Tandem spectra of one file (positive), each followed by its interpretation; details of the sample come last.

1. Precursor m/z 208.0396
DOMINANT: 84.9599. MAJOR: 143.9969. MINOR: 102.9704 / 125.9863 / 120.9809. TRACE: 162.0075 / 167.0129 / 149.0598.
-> Probably not a sample metabolite as such: calcium adduct ion, CaC7H10N3O2+. Retention time: 254 s.

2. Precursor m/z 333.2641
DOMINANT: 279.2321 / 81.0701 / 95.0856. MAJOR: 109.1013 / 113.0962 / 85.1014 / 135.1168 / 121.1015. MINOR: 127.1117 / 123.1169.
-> Likely formula C18H36O5 ([M+H]+, ion C18H37O5+). Likely class: Fatty Acyls. Retention time: 262 s.
Peak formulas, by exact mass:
- 81.0701 = C6H9+
- 85.1014 = C6H13+
- 95.0856 = C7H11+
- 109.1013 = C8H13+
- 113.0962 = C7H13O+
- 121.1015 = C9H13+
- 123.1169 = C9H15+
- 127.1117 = C8H15O+
- 135.1168 = C10H15+
- 279.2321 = C18H31O2+ (loss of 3 H2O)
Ranked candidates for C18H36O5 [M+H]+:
- 9,11,12-trihydroxyoctadecanoic acid, CCCCCCC(O)C(O)CC(O)CCCCCCCC(=O)O: 9%
- 10,11,12-trihydroxyoctadecanoic acid, CCCCCCC(O)C(O)C(O)CCCCCCCCC(=O)O: 6%
- 9,10,12-trihydroxyoctadecanoic acid, CCCCCCC(O)CC(O)C(O)CCCCCCCC(=O)O: 5%
- not listed: 80%

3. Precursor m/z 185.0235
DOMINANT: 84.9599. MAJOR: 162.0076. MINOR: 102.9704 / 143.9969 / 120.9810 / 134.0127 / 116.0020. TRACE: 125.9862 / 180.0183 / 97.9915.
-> Probably not a sample metabolite as such: calcium adduct ion, CaC5H9N2O3+. Retention time: 264 s.

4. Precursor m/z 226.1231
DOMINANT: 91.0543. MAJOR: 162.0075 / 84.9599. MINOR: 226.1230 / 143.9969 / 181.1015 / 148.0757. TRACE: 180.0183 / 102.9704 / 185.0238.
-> Tentative composition C15H16NO+. Retention time: 265 s.
Peak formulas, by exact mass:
- 91.0543 = C7H7+
- 148.0757 = C9H10NO+ (loss of C6H6)
- 181.1015 = C14H13+ (loss of CH3NO)
- 226.1230 = precursor

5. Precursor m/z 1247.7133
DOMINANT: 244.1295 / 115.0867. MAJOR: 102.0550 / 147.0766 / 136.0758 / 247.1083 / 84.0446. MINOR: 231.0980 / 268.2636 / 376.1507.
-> By mass alone: 147.0766 C5H11N2O3+, 136.0758 C8H10NO+, 115.0867 C5H11N2O+, 102.0550 C4H8NO2+, 84.0446 C4H6NO+. No confident formula. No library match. Retention time: 288 s.

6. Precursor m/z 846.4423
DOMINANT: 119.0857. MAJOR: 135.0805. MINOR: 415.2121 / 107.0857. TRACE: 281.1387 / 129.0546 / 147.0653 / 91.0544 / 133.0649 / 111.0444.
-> By mass alone: 135.0805 C9H11O+, 119.0857 C9H11+, 107.0857 C8H11+. No confident formula. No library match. Retention time: 290 s.

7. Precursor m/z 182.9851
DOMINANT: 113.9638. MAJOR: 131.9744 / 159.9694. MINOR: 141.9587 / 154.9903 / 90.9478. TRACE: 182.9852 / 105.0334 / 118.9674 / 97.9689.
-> Likely inorganic or metal-containing ion. Retention time: 294 s.

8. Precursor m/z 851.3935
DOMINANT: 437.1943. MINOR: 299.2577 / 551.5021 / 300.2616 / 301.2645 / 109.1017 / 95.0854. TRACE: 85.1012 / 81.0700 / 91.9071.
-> By mass alone: 109.1017 C8H13+, 95.0854 C7H11+. No confident formula. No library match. Retention time: 301 s.

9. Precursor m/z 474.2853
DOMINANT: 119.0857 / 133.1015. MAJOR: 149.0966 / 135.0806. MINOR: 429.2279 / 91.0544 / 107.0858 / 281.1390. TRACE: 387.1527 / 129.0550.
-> Tentative composition C27H40NO6+. Retention time: 303 s.
Peak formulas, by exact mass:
- 91.0544 = C7H7+
- 107.0858 = C8H11+
- 119.0857 = C9H11+
- 133.1015 = C10H13+
- 135.0806 = C9H11O+
- 149.0966 = C10H13O+
- 281.1390 = C15H21O5+
- 429.2279 = C25H33O6+ (loss of C2H7N)

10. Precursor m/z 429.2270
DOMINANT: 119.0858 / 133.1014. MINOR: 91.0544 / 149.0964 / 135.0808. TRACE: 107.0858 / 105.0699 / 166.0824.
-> The ion is C25H33O6+. A better scan would help confirm this. Retention time: 303 s.
Peak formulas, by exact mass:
- 91.0544 = C7H7+
- 119.0858 = C9H11+
- 133.1014 = C10H13+
- 135.0808 = C9H11O+
- 149.0964 = C10H13O+

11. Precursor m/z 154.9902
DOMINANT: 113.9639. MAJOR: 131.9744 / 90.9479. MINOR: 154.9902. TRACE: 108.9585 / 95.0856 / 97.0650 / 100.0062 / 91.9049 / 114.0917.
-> Probably not a sample metabolite as such: iron adduct ion, FeC4H7N2O+. Retention time: 306 s.

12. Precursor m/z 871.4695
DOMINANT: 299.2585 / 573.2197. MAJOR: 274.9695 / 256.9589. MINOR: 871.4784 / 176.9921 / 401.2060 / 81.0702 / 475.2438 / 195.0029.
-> By mass alone: 81.0702 C6H9+. No confident formula. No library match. Retention time: 314 s.

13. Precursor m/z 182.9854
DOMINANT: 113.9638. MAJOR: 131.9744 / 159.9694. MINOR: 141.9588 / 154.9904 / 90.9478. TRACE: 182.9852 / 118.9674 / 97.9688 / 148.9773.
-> Likely inorganic or metal-containing ion. Retention time: 316 s.

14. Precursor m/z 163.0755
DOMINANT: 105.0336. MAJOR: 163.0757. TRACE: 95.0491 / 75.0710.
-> Likely formula C10H10O2 ([M+H]+, ion C10H11O2+). Retention time: 316 s.
Peak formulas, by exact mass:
- 105.0336 = C7H5O+ (loss of C3H6O)
- 163.0757 = precursor
Ranked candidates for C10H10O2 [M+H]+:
- Allyl benzoate, C=CCOC(=O)c1ccccc1: 33%
- Benzoylacetone, CC(=O)CC(=O)c1ccccc1: 20%
- 1-(7-methoxycyclohepta-1,3,4,6-tetraen-1-yl)ethanone, COC1=CC=C=CC=C1C(C)=O: 12%
- not listed: 35%

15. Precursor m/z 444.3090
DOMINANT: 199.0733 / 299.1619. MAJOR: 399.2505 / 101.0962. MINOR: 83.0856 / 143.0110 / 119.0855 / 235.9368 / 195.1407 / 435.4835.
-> Likely formula C20H43O7P ([M+NH4]+, ion C20H47NO7P+). Retention time: 317 s.
Peak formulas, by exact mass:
- 83.0856 = C6H11+
- 101.0962 = C6H13O+
- 119.0855 = C9H11+
- 143.0110 = C2H8O5P+
- 199.0733 = C6H16O5P+
- 299.1619 = C12H28O6P+
- 399.2505 = C18H40O7P+ (loss of C2H7N)
Ranked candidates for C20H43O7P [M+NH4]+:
- CCCCCCOCCOP(=O)(OCCOCCCC)OCCOCCCC (in silico): 10%
- not listed: 90%

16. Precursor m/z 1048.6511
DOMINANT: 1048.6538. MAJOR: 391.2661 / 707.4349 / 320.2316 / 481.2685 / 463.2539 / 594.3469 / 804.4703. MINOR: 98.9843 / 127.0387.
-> Tentatively CC(C)CCCCCCCC(O)CC(=O)NC(CCC(=O)O)C(=O)NC(CC(C)C)C(=O)NC(CC(C)C)C(=O)NC(C(=O)NC(CC(=O)O)C(=O)NC(CC(C)C)C(=O)NC(CC(C)C)C(=O)O)C(C)C or a related isomer (C51H91N7O14, [M+Na]+). Retention time: 321 s.
Peak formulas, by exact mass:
- 127.0387 = C6H7O3+
- 320.2316 = C16H31N3NaO2+
- 391.2661 = C16H35N6O5+
- 1048.6538 = precursor
Ranked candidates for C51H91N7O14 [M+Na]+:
- CC(C)CCCCCCCC(O)CC(=O)NC(CCC(=O)O)C(=O)NC(CC(C)C)C(=O)NC(CC(C)C)C(=O)NC(C(=O)NC(CC(=O)O)C(=O)NC(CC(C)C)C(=O)NC(CC(C)C)C(=O)O)C(C)C: 50%
- not listed: 50%

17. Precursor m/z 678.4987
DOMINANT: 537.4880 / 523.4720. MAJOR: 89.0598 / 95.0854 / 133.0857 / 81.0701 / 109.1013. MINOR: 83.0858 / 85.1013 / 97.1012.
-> Tentative composition C36H71NO8P+. The selected precursor is its M+2 isotope peak. Retention time: 321 s.

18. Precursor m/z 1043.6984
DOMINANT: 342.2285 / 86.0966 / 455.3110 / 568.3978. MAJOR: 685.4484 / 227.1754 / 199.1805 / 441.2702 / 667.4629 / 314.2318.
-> Likely formula C51H91N7O14 ([M+NH4]+, ion C51H95N8O14+). Retention time: 322 s.
Peak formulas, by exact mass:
- 86.0966 = C5H12N+
- 199.1805 = C11H23N2O+
- 227.1754 = C12H23N2O2+
Ranked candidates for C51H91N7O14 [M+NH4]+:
- CC(C)CCCCCCCC(O)CC(=O)NC(CCC(=O)O)C(=O)NC(CC(C)C)C(=O)NC(CC(C)C)C(=O)NC(C(=O)NC(CC(=O)O)C(=O)NC(CC(C)C)C(=O)NC(CC(C)C)C(=O)O)C(C)C: 48%
- not listed: 52%

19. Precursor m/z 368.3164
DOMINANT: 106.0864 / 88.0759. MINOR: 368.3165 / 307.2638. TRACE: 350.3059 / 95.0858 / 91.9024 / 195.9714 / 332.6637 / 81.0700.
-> Probably FA 18:2 amide of diethanolamine, C22H41NO3, as [M+H]+. Retention time: 323 s.
Peak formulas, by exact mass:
- 88.0759 = C4H10NO+
- 106.0864 = C4H12NO2+
- 307.2638 = C20H35O2+ (loss of C2H7NO)
- 350.3059 = C22H40NO2+ (loss of H2O)
- 368.3165 = precursor

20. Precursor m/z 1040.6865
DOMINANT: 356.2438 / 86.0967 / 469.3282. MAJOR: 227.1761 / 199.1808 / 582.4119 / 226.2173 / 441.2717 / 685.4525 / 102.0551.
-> Tentatively CCCCCCCCCCCC(O)CC(=O)NC(CCC(=O)O)C(=O)NC(CC(C)C)C(=O)NC(CC(C)C)C(=O)NC(C(=O)NC(CC(=O)O)C(=O)NC(CC(C)C)C(=O)NC(CC(C)C)C(=O)O)C(C)C or a related isomer (C52H93N7O14, [M+H]+). Likely class: Carboxylic acids and derivatives. Retention time: 326 s.
Peak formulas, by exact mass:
- 86.0967 = C5H12N+
- 102.0551 = C4H8NO2+
- 199.1808 = C11H23N2O+
- 226.2173 = C14H28NO+
- 227.1761 = C12H23N2O2+
- 441.2717 = C21H37N4O6+
Ranked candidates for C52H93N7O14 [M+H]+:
- CC(C)CCCCCCCCC(O)CC(=O)NC(CCC(=O)O)C(=O)NC(CC(C)C)C(=O)NC(CC(C)C)C(=O)NC(C(=O)NC(CC(=O)O)C(=O)NC(CC(C)C)C(=O)NC(CC(C)C)C(=O)O)C(C)C: 14%
- Gageostatin A, CCC(C)CCCCCCCC(O)CC(=O)NC(CCC(=O)O)C(=O)NC(CC(C)C)C(=O)NC(CC(C)C)C(=O)NC(C(=O)NC(CC(=O)O)C(=O)NC(CC(C)C)C(=O)NC(CC(C)C)C(=O)O)C(C)C: 8%
- CCCCCCCCCCCC(O)CC(=O)NC(CCC(=O)O)C(=O)NC(CC(C)C)C(=O)NC(CC(C)C)C(=O)NC(C(=O)NC(CC(=O)O)C(=O)NC(CC(C)C)C(=O)NC(CC(C)C)C(=O)O)C(C)C: 7%
- not listed: 71%

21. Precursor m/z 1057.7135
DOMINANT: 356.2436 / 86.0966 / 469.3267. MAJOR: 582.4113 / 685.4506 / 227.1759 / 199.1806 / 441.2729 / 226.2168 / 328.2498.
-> Tentatively CCCCCCCCCCCC(O)CC(=O)NC(CCC(=O)O)C(=O)NC(CC(C)C)C(=O)NC(CC(C)C)C(=O)NC(C(=O)NC(CC(=O)O)C(=O)NC(CC(C)C)C(=O)NC(CC(C)C)C(=O)O)C(C)C or a related isomer (C52H93N7O14, [M+NH4]+). Retention time: 327 s.
Peak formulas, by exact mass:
- 86.0966 = C5H12N+
- 199.1806 = C11H23N2O+
- 226.2168 = C14H28NO+
- 227.1759 = C12H23N2O2+
- 582.4113 = C31H56N3O7+
Ranked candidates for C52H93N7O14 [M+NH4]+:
- CC(C)CCCCCCCCC(O)CC(=O)NC(CCC(=O)O)C(=O)NC(CC(C)C)C(=O)NC(CC(C)C)C(=O)NC(C(=O)NC(CC(=O)O)C(=O)NC(CC(C)C)C(=O)NC(CC(C)C)C(=O)O)C(C)C: 10%
- CCCCCCCCCCCC(O)CC(=O)NC(CCC(=O)O)C(=O)NC(CC(C)C)C(=O)NC(CC(C)C)C(=O)NC(C(=O)NC(CC(=O)O)C(=O)NC(CC(C)C)C(=O)NC(CC(C)C)C(=O)O)C(C)C: 6%
- Gageostatin A, CCC(C)CCCCCCCC(O)CC(=O)NC(CCC(=O)O)C(=O)NC(CC(C)C)C(=O)NC(CC(C)C)C(=O)NC(C(=O)NC(CC(=O)O)C(=O)NC(CC(C)C)C(=O)NC(CC(C)C)C(=O)O)C(C)C: 4%
- not listed: 80%

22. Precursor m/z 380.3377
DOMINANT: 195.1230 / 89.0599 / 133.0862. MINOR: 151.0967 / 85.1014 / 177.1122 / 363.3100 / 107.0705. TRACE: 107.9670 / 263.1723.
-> Tentatively 3,6,9,12-Tetraoxatetracosan-1-ol, CCCCCCCCCCCCOCCOCCOCCOCCO or a related isomer (C20H42O5, [M+NH4]+). Likely class: Organooxygen compounds. Retention time: 328 s.
Peak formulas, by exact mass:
- 85.1014 = C6H13+
- 107.0705 = C4H11O3+
- 151.0967 = C6H15O4+
- 195.1230 = C8H19O5+
- 363.3100 = C20H43O5+ (loss of NH3)
Ranked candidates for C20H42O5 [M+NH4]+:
- 3,6,9,12-Tetraoxatetracosan-1-ol, CCCCCCCCCCCCOCCOCCOCCOCCO: 68%
- 2-[2-[2-(2-dodecan-2-yloxyethoxy)ethoxy]ethoxy]ethanol, CCCCCCCCCCC(C)OCCOCCOCCOCCO: 9%
- 2-[2-[2-(2-dodecan-3-yloxyethoxy)ethoxy]ethoxy]ethanol, CCCCCCCCCC(CC)OCCOCCOCCOCCO: 6%
- not listed: 17%

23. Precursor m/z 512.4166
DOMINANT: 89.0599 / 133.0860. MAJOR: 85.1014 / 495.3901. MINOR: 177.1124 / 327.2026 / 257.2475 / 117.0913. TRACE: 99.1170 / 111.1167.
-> Tentatively Dodecylheptaglycol, CCCCCCCCCCCCOCCOCCOCCOCCOCCOCCOCCO or a related isomer (C26H54O8, [M+NH4]+). Likely class: Organooxygen compounds. Retention time: 328 s.
Peak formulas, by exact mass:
- 85.1014 = C6H13+
- 89.0599 = C4H9O2+
- 99.1170 = C7H15+
- 111.1167 = C8H15+
- 117.0913 = C6H13O2+
- 133.0860 = C6H13O3+
- 177.1124 = C8H17O4+
- 257.2475 = C16H33O2+
- 327.2026 = C14H31O8+
- 495.3901 = C26H55O8+ (loss of NH3)
Ranked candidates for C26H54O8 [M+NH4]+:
- Dodecylheptaglycol, CCCCCCCCCCCCOCCOCCOCCOCCOCCOCCOCCO: 69%
- not listed: 31%

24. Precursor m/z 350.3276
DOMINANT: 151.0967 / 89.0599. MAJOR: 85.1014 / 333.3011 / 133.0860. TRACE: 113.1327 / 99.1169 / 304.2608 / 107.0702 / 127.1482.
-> Tentatively 2-[2-(2-tridecoxyethoxy)ethoxy]ethanol, CCCCCCCCCCCCCOCCOCCOCCO or a related isomer (C19H40O4, [M+NH4]+). Likely class: Organooxygen compounds. Retention time: 329 s.
Peak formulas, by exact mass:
- 85.1014 = C6H13+
- 99.1169 = C7H15+
- 113.1327 = C8H17+
- 151.0967 = C6H15O4+
- 333.3011 = C19H41O4+ (loss of NH3)
Ranked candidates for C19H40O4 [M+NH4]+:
- 2-[2-(2-tridecoxyethoxy)ethoxy]ethanol, CCCCCCCCCCCCCOCCOCCOCCO: 57%
- not listed: 43%

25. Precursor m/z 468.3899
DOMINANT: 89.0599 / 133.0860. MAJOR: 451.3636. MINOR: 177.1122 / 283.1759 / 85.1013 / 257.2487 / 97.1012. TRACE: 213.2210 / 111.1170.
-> Likely formula C24H50O7 ([M+NH4]+, ion C24H54NO7+). Retention time: 329 s.
Peak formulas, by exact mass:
- 85.1013 = C6H13+
- 97.1012 = C7H13+
- 111.1170 = C8H15+
- 213.2210 = C14H29O+
- 257.2487 = C16H33O2+
- 283.1759 = C12H27O7+
- 451.3636 = C24H51O7+ (loss of NH3)
Ranked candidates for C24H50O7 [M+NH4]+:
- Hexaethylene glycol monododecyl ether, CCCCCCCCCCCCOCCOCCOCCOCCOCCOCCO: 38%
- CCCCCCCCCCC(C)OCCOCCOCCOCCOCCOCCO (in silico): 5%
- not listed: 57%

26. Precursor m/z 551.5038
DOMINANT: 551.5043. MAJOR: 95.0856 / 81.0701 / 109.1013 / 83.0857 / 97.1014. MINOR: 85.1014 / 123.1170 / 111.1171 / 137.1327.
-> Tentative composition C35H67O4+. Retention time: 330 s.
Peak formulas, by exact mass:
- 81.0701 = C6H9+
- 83.0857 = C6H11+
- 85.1014 = C6H13+
- 95.0856 = C7H11+
- 97.1014 = C7H13+
- 109.1013 = C8H13+
- 111.1171 = C8H15+
- 123.1170 = C9H15+
- 137.1327 = C10H17+
- 551.5043 = precursor

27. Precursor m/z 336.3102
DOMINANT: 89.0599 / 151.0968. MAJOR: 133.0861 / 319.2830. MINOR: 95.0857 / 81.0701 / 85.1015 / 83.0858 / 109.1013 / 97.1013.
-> Likely Triethylene Glycol Monododecyl Ether, CCCCCCCCCCCCOCCOCCOCCO or a close isomer (C18H38O4, [M+NH4]+). Likely class: Organooxygen compounds. Retention time: 331 s.
Peak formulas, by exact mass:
- 81.0701 = C6H9+
- 83.0858 = C6H11+
- 85.1015 = C6H13+
- 95.0857 = C7H11+
- 97.1013 = C7H13+
- 109.1013 = C8H13+
- 151.0968 = C6H15O4+
Ranked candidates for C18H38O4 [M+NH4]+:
- Triethylene Glycol Monododecyl Ether, CCCCCCCCCCCCOCCOCCOCCO: 70%
- not listed: 30%

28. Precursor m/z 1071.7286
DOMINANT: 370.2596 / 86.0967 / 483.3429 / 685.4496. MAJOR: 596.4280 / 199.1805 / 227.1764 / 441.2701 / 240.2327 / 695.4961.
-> Tentatively CCC(C)CCCCCCCCC(O)CC(=O)NC(CCC(=O)O)C(=O)NC(CC(C)C)C(=O)NC(CC(C)C)C(=O)NC(C(=O)NC(CC(=O)O)C(=O)NC(CC(C)C)C(=O)NC(CC(C)C)C(=O)O)C(C)C or a related isomer (C53H95N7O14, [M+NH4]+). Likely class: Carboxylic acids and derivatives. Retention time: 332 s.
Peak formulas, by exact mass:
- 86.0967 = C5H12N+
- 199.1805 = C11H23N2O+
- 227.1764 = C12H23N2O2+
- 240.2327 = C15H30NO+
- 596.4280 = C32H58N3O7+
Ranked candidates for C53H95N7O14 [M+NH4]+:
- CCC(C)CCCCCCCCC(O)CC(=O)NC(CCC(=O)O)C(=O)NC(CC(C)C)C(=O)NC(CC(C)C)C(=O)NC(C(=O)NC(CC(=O)O)C(=O)NC(CC(C)C)C(=O)NC(CC(C)C)C(=O)O)C(C)C: 20%
- CC(C)CCCCCCCCCC(O)CC(=O)NC(CCC(=O)O)C(=O)NC(CC(C)C)C(=O)NC(CC(C)C)C(=O)NC(C(=O)NC(CC(=O)O)C(=O)NC(CC(C)C)C(=O)NC(CC(C)C)C(=O)O)C(C)C: 10%
- Gageostatin B, CCC(C)CC(C)CCCCCC(O)CC(=O)NC(CCC(=O)O)C(=O)NC(CC(C)C)C(=O)NC(CC(C)C)C(=O)NC(C(=O)NC(CC(=O)O)C(=O)NC(CC(C)C)C(=O)NC(CC(C)C)C(=O)O)C(C)C: 5%
- not listed: 65%

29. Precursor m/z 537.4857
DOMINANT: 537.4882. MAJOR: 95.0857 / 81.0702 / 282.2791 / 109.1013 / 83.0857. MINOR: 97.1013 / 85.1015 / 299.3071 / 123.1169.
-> By mass alone: 123.1169 C9H15+, 109.1013 C8H13+, 97.1013 C7H13+, 95.0857 C7H11+, 85.1015 C6H13+, 83.0857 C6H11+, 81.0702 C6H9+. No confident formula. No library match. Retention time: 332 s.

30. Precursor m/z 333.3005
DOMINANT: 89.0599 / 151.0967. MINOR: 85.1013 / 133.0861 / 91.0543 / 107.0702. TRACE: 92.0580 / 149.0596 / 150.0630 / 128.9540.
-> Tentatively 2-[2-(2-tridecoxyethoxy)ethoxy]ethanol, CCCCCCCCCCCCCOCCOCCOCCO or a related isomer (C19H40O4, [M+H]+). Likely class: Organooxygen compounds. Retention time: 334 s.
Peak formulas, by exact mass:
- 85.1013 = C6H13+
- 91.0543 = C7H7+
- 107.0702 = C4H11O3+
- 151.0967 = C6H15O4+
Ranked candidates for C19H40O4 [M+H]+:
- 2-[2-(2-tridecoxyethoxy)ethoxy]ethanol, CCCCCCCCCCCCCOCCOCCOCCO: 62%
- 2-[2-[2-(11-methyldodecoxy)ethoxy]ethoxy]ethanol, CC(C)CCCCCCCCCCOCCOCCOCCO: 4%
- not listed: 34%

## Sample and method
Source: Bacillus subtilis
Mass spectrometer: Q Exactive
Study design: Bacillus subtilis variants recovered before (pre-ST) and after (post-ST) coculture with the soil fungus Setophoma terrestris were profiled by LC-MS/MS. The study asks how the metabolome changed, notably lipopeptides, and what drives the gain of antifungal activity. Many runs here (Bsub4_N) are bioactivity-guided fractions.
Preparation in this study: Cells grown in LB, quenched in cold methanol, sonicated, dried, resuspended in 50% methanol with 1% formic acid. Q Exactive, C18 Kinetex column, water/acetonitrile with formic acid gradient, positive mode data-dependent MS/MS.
Title: Bacillus-Fungus interaction IV
Repository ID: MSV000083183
